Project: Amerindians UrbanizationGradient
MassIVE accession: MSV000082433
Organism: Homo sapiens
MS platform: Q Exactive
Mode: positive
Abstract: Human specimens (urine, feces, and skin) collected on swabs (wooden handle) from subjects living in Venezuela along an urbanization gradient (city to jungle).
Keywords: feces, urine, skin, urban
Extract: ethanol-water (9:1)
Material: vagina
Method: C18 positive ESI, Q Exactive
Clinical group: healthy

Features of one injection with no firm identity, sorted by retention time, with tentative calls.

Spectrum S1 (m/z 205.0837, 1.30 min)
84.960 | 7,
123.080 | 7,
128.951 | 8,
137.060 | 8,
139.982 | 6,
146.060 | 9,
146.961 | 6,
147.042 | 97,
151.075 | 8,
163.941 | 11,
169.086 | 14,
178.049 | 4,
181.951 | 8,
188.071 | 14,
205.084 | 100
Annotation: Ion formula probably C10H14NaO3+. Confidence 0.78.

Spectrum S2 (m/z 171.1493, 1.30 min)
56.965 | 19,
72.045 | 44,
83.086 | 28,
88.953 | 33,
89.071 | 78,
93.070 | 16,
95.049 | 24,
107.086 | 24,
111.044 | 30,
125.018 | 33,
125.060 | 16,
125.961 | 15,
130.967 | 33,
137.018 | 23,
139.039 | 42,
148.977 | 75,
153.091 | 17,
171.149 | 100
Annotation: Likely formula C9H18N2O ([M+H]+, ion C9H19N2O+). Much of the strong signal is not assigned to this ion.

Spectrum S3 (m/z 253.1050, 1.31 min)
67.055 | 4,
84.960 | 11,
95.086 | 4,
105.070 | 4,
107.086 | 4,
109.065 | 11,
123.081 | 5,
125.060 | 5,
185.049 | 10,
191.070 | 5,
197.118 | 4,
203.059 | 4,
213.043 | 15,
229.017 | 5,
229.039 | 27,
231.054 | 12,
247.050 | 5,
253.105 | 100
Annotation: Ion formula probably C11H18NaO5+. A better scan would help confirm this.
